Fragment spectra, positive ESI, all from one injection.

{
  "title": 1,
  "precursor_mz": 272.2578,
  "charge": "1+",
  "peaks": [[244.263,1.000,"C15H34NO+ loss of CO"],[272.259,0.973,"precursor"],[254.248,0.399,"C16H32NO+ loss of H2O"],[226.253,0.032]]
}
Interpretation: Likely formula C16H33NO2 ([M+H]+, ion C16H34NO2+). RT = 7.3 min

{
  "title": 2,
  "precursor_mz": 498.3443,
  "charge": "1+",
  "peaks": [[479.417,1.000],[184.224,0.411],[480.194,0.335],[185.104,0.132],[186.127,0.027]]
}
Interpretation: Ion formula probably C24H51NO7P+. The selected precursor is its M+2 isotope peak. RT = 7.4 min

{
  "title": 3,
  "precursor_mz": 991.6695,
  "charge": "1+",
  "peaks": [[496.327,1.000,"C27H46NO7+"],[599.403,0.267,"C28H60N2O9P+"],[478.316,0.170,"C27H44NO6+"],[497.141,0.127],[510.298,0.067],[600.341,0.037],[479.245,0.023],[932.574,0.013]]
}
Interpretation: Ion formula C48H101N2O14P2+; adduct and structure open. This scan alone may not settle the call. RT = 7.4 min

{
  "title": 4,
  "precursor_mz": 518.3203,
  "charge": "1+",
  "peaks": [[459.248,1.000,"C21H41NaO7P+ loss of C3H9N"],[104.107,0.388,"C5H14NO+"],[146.982,0.100,"C2H5NaO4P+"],[313.274,0.076,"C19H37O3+"],[518.321,0.046,"precursor"],[415.221,0.017]]
}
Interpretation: Likely the lipid LPC 16:0 (C24H50NO7P, [M+Na]+). RT = 7.4 min

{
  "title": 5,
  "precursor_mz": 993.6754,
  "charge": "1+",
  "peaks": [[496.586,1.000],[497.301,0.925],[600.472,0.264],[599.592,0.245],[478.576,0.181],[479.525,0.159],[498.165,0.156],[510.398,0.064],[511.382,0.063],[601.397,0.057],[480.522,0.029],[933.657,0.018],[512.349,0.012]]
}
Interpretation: Ion formula C48H101N2O14P2+; adduct and structure open. The selected precursor is its M+2 isotope peak. RT = 7.4 min

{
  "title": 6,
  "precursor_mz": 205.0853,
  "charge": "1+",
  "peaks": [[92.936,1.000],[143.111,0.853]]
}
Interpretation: Ion formula probably C12H13O3+. This scan alone may not settle the call. RT = 7.5 min

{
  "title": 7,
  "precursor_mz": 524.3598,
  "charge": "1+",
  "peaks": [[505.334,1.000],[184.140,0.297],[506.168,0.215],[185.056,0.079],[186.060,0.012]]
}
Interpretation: Ion formula probably C26H53NO7P+. The selected precursor is its M+2 isotope peak. RT = 7.6 min

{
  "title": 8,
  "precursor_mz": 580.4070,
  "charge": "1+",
  "peaks": [[104.107,1.000,"C5H14NO+"],[184.073,0.621,"C5H15NO4P+"],[524.246,0.339],[561.476,0.236],[522.356,0.212,"C26H53NO7P+ loss of C2H6N2"],[283.994,0.198],[298.015,0.188],[316.023,0.149],[543.471,0.148],[95.085,0.103,"C7H11+"],[284.017,0.093],[256.951,0.093],[226.179,0.087,"C13H24NO2+"],[286.273,0.085,"C17H36NO2+"]]
}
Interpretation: Ion formula probably C28H59N3O7P+. This scan alone may not settle the call. RT = 7.7 min

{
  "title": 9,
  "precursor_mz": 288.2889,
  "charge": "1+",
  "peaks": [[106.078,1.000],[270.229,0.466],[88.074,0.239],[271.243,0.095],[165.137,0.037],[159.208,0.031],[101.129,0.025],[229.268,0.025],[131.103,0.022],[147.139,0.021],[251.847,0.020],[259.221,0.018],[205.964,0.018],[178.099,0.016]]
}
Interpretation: Ion formula probably C17H38NO2+. This scan alone may not settle the call. RT = 7.7 min

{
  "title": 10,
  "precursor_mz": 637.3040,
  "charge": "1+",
  "peaks": [[581.242,1.000,"C29H43O8P2+ loss of C4H8"],[525.180,0.396,"C25H35O8P2+"],[393.086,0.174,"C15H23O8P2+"],[637.306,0.133,"precursor"],[582.246,0.086],[337.024,0.074,"C11H15O8P2+"],[469.118,0.047,"C21H27O8P2+"],[526.184,0.030],[147.117,0.015],[239.047,0.015],[295.109,0.013]]
}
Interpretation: Ion formula probably C33H51O8P2+. RT = 7.8 min.
Chance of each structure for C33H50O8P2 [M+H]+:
- CC(C)(C)c1ccc(OP2(=O)OCC3(CO2)COP(=O)(Oc2ccc(C(C)(C)C)cc2C(C)(C)C)OC3)c(C(C)(C)C)c1 47%
- not listed 53%

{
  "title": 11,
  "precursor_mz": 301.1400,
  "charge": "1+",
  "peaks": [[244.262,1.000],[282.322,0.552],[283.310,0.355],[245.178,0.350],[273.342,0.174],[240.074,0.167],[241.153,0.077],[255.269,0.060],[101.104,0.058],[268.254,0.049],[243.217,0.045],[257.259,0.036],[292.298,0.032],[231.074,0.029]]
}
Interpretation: Ion formula probably C16H22NaO4+. Another ion of the same compound would help confirm this. Some main peaks are unassigned, so the spectrum may be mixed. RT = 7.8 min

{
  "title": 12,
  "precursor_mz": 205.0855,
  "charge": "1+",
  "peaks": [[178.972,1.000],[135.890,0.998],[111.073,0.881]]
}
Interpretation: Ion formula probably C12H13O3+. RT = 7.9 min

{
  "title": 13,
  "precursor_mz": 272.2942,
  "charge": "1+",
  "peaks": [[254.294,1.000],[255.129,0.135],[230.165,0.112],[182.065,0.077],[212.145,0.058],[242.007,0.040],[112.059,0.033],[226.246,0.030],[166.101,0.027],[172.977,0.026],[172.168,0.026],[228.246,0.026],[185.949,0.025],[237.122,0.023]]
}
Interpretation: Ion formula probably C17H38NO+. This scan alone may not settle the call. Some main peaks are unassigned, so the spectrum may be mixed. RT = 7.9 min

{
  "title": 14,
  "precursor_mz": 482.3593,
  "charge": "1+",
  "peaks": [[104.107,1.000,"C5H14NO+"],[482.360,0.708,"precursor"],[184.073,0.235,"C5H15NO4P+"],[125.000,0.045,"C2H6O4P+"],[464.350,0.010]]
}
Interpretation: Likely the lipid LPC O-16:0 (C24H52NO6P, [M+H]+). RT = 8.1 min

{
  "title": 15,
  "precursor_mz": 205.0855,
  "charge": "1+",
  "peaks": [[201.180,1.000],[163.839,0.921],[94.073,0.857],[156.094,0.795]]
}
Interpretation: Ion formula probably C12H13O3+. RT = 8.4 min

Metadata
Organism: Homo sapiens
Method: LC-MS positive mode, Orbitrap Velos, CSH column
Extract: modified Folch chloroform/methanol
Material: plasma
Project: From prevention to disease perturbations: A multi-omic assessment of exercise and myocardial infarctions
